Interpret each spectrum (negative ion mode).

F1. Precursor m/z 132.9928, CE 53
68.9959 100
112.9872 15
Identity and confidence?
Best ion formula, uncertain: C7HO3-. This scan alone may not settle the call. Much of the strong signal is not assigned to this ion. Eluted at 5.6 min.

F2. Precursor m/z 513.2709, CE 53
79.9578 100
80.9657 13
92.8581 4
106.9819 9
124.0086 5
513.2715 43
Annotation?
Ion C26H42NO7S-, likely [M-H]- of C26H43NO7S; structure open. What was isolated is the M+1 isotope of that ion. Confidence 0.73. Eluted at 5.6 min.

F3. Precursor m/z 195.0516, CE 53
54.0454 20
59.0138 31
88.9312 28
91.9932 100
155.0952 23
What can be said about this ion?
Best ion formula, uncertain: C6H11O7-. This scan alone may not settle the call. Much of the strong signal is not assigned to this ion. Eluted at 5.8 min.

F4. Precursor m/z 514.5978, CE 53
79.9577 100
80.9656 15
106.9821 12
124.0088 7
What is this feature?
Reads as inorganic or metal-containing ion. Confidence 0.80. The spectrum may be mixed. Eluted at 5.8 min.

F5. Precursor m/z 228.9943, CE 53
68.9959 100 CF3-
112.9871 29
182.9897 8 C3HF6O2- (CH2O2 lost)
What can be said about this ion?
Best ion formula, uncertain: C4H3F6O4-. Confidence 0.84. Eluted at 5.8 min.

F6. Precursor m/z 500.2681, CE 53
79.9577 92
80.9656 14 HO3S-
106.9821 9
124.0084 6 C2H6NO3S-
500.2692 100 C25H42NO7S- precursor
Which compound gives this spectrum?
Likely CC(CC(=O)NCCS(=O)(=O)O)C1CCC2C3C(O)CC4CC(O)CCC4(C)C3CC(O)C12C or a close isomer (C25H43NO7S, [M-H]-). Confidence 0.84. Eluted at 5.9 min.
Candidates for C25H43NO7S [M-H]-, with the chance of each: CC(CC(=O)NCCS(=O)(=O)O)C1CCC2C3C(O)CC4CC(O)CCC4(C)C3CC(O)C12C 16%; CC(CC(=O)NCCS(=O)(=O)O)C1CCC2C3C(O)C(O)C4CC(O)CCC4(C)C3CCC12C (in silico) 4%; CC12CCC(O)CC1CC(O)C1C2CC(O)C2(C)C(CCCC(=O)NCCS(=O)(=O)O)CCC12 3%; not listed 77%

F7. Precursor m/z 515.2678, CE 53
79.9577 100
80.9572 3
80.9656 14 HO3S-
81.9536 43
81.9620 6
82.9614 5
106.9822 9
108.9779 4
124.0088 5
126.0047 3
What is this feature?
Best ion formula, uncertain: C26H43O8S-. Confidence 0.79. The spectrum may be mixed. Eluted at 5.9 min.
Candidates for C26H44O8S [M-H]-, with the chance of each: CC(CCC(=O)OCCS(=O)(=O)O)C1CCC2C3C(O)CC4CC(O)CCC4(C)C3CC(O)C12C 22%; CC(CCC(=O)OCCS(=O)(=O)O)C1CCC2C3C(O)C(O)C4CC(O)CCC4(C)C3CCC12C (in silico) 3%; not listed 75%

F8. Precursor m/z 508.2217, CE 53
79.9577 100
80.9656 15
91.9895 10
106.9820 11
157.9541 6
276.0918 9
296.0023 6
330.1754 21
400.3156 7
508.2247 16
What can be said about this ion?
Ranked ion formulas (unconfirmed): C22H38NO10S- (score 0.12, explains 59%). Eluted at 6.1 min.

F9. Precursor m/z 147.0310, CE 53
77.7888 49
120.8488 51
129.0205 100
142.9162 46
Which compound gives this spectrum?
Best ion formula, uncertain: C6H3N4O-. Much of the strong signal is not assigned to this ion. Eluted at 6.1 min.

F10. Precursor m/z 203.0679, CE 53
58.0296 11 C2H4NO-
74.0250 47 C2H4NO2-
82.9375 5
85.0411 5 C3H5N2O-
87.0570 100 C3H7N2O-
129.0683 6
150.8583 6
156.1828 6
173.0579 28 C6H9N2O4- (CH2O lost)
196.8492 5
Annotation?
Best ion formula, uncertain: C7H11N2O5-. Likely class: Carboxylic acids and derivatives. Confidence 0.74. Eluted at 6.1 min.
Candidates for C7H12N2O5 [M-H]-, with the chance of each: 2-[[(2S)-2-acetamido-3-hydroxypropanoyl]amino]acetic acid, CC(=O)NC(CO)C(=O)NCC(=O)O 25%; not listed 75%

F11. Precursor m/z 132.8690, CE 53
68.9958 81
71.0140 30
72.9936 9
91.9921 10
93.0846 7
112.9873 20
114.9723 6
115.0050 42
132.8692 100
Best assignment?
Unknown. The spectrum may be mixed. Eluted at 6.1 min.

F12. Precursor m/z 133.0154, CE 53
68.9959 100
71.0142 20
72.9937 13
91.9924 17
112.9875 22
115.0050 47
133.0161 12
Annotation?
Best ion formula, uncertain: C5HN4O-. This scan alone may not settle the call. Much of the strong signal is not assigned to this ion. The spectrum may be mixed. Eluted at 6.1 min.

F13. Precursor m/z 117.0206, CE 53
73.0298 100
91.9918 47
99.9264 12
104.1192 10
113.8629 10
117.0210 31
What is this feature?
Precursor loses CO2 to 73.0298. Small ions: 73.0298 C3H5O2-. Eluted at 6.2 min.

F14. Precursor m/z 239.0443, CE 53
74.0252 35 C2H4NO2-
87.0571 100 C3H7N2O-
91.9917 19 C2H3ClNO-
149.0396 8
173.0588 23
225.7693 9
What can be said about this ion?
[M+Cl]- of C7H12N2O5; a weak lead is 2-[[(2S)-2-acetamido-3-hydroxypropanoyl]amino]acetic acid, CC(=O)NC(CO)C(=O)NCC(=O)O or something close to it. Confidence 0.67. Eluted at 6.2 min.
Candidates for C7H12N2O5 [M+Cl]-, with the chance of each: 2-[[(2S)-2-acetamido-3-hydroxypropanoyl]amino]acetic acid, CC(=O)NC(CO)C(=O)NCC(=O)O 67%; not listed 33%

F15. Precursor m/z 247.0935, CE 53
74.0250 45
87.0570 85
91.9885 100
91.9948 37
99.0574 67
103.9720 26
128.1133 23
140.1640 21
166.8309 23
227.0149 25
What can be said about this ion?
Ion C9H15N2O6-, likely [M-H]- of C9H16N2O6; structure open. Much of the strong signal is not assigned to this ion. Eluted at 6.2 min.

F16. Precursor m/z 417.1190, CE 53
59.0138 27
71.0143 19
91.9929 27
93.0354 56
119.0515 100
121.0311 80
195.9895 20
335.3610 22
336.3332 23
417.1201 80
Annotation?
Ion C21H21O9-, likely [M-H]- of C21H22O9; structure open. Eluted at 6.2 min.

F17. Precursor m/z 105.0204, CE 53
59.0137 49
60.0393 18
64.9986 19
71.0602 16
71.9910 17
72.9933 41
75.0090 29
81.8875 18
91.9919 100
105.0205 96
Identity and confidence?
Precursor loses CH2O to 75.0090, CH4O to 72.9933. Small ions: 75.0090 C2H3O3-, 72.9933 C2HO3-, 59.0137 C2H3O2-. Eluted at 6.2 min.

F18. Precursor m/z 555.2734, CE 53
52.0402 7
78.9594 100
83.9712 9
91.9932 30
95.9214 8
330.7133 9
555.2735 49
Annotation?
Ranked ion formulas (unconfirmed): C28H44O9P- (score 0.16, explains 37%). Eluted at 6.2 min.

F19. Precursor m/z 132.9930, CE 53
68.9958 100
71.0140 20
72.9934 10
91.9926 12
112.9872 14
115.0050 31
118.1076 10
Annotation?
Small ions: 71.0140 C3H3O2-. The spectrum may be mixed. Eluted at 6.4 min.

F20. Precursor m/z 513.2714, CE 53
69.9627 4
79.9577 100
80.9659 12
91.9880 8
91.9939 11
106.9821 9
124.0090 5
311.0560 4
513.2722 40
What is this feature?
Ion C26H42NO7S-, likely [M-H]- of C26H43NO7S; structure open. Likely class: Steroids and steroid derivatives. What was isolated is the M+1 isotope of that ion. Confidence 0.85. Eluted at 6.4 min.

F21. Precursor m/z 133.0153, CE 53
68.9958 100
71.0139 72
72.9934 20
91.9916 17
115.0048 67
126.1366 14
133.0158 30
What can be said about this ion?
Best ion formula, uncertain: C5HN4O-. This scan alone may not settle the call. Eluted at 6.5 min.

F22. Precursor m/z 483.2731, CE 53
78.9594 100 O3P-
91.9919 37
130.0284 5
152.9971 11
195.0919 6
214.9807 6
255.2328 40 C16H31O2-
306.9739 6
327.0471 6
483.2725 28 C22H44O9P- precursor
Identity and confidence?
Tentatively the lipid LPG 16:0 (C22H45O9P, [M-H]-). This scan alone may not settle the call. Confidence 0.52. Eluted at 6.5 min.

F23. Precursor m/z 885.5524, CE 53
78.9594 100 O3P-
91.9923 8
96.9706 8 H2O4P-
152.9972 3
241.0123 3
283.2638 7 C18H35O2-
885.5532 18 C47H82O13P- precursor
Which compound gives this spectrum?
Likely the lipid PI 38:4 (C47H83O13P, [M-H]-). Confidence 0.81. Eluted at 6.5 min.

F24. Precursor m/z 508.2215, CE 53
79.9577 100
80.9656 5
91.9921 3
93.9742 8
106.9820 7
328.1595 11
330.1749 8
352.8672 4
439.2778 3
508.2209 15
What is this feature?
Ranked ion formulas (unconfirmed): C22H38NO10S- (score 0.09, explains 62%). Precursor loses C6H12O6 to 328.1595. Eluted at 6.5 min.

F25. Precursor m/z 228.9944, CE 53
68.9959 100 CF3-
91.9922 2
112.9871 28
182.9897 9 C3HF6O2- (CH2O2 lost)
Best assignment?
Best ion formula, uncertain: C4H3F6O4-. Confidence 0.84. Eluted at 6.6 min.

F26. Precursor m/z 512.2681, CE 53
79.9577 100
80.9656 19 HO3S-
81.1147 7
91.9878 13
91.9939 18
106.9827 8
291.0266 8
315.0272 8
389.6853 9
512.2684 73 C26H42NO7S- precursor
Which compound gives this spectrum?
Best ion formula, uncertain: C26H42NO7S-. This ion alone may not settle the call. Confidence 0.54. Eluted at 6.6 min.

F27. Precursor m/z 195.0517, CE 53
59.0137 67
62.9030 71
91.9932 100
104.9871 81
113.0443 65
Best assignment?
Best ion formula, uncertain: C6H11O7-. This scan alone may not settle the call. Much of the strong signal is not assigned to this ion. Eluted at 6.6 min.

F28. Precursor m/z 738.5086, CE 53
62.9643 6
78.9594 100 O3P-
91.9902 23
144.0868 3
255.2338 14 C16H31O2-
326.9505 4
340.8275 4
595.3532 4
670.6945 4
738.5090 35 C41H73NO8P- precursor
What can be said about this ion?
Best ion formula, uncertain: C41H73NO8P-. This scan alone may not settle the call. Confidence 0.81. Eluted at 6.7 min.

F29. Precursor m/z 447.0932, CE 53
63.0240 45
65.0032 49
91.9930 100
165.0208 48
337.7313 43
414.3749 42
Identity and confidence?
Ion formula C21H19O11-; adduct and structure open. This scan alone may not settle the call. Much of the strong signal is not assigned to this ion. Eluted at 6.7 min.

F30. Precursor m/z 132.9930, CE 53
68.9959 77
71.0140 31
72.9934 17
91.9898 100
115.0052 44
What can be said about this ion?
Small ions: 71.0140 C3H3O2-. The spectrum may be mixed. Eluted at 6.8 min.

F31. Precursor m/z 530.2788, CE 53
79.9577 100
91.9904 32
123.0809 7 C8H11O-
140.1591 7
158.1689 6
182.0805 7
191.9025 7
430.8283 8
530.2794 80 C26H44NO8S- precursor
Identity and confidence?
Ion C26H44NO8S-, likely [M-H]- of C26H45NO8S; structure open. This scan alone may not settle the call. Confidence 0.77. Eluted at 6.8 min.

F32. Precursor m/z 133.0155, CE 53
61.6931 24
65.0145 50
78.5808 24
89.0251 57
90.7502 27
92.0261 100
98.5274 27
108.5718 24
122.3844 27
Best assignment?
Best ion formula, uncertain: C5HN4O-. This scan alone may not settle the call. Much of the strong signal is not assigned to this ion. Eluted at 6.8 min.

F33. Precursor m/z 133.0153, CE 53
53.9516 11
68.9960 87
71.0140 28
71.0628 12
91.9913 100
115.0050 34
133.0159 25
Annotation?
Best ion formula, uncertain: C5HN4O-. This scan alone may not settle the call. Much of the strong signal is not assigned to this ion. Eluted at 6.9 min.

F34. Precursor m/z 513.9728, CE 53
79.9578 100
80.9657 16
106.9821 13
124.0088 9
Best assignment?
Reads as inorganic or metal-containing ion. Confidence 0.80. The spectrum may be mixed. Eluted at 6.9 min.

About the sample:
Acquired on: Thermo Q Exactive Orbitrap
Run type: pooled QC
This injection: chromatography: HILIC; Merck SeQuant ZIC-HILIC (150 x 2.1 mm, 5 µm); material: Duodenum; sample source: Quality Control
Dataset: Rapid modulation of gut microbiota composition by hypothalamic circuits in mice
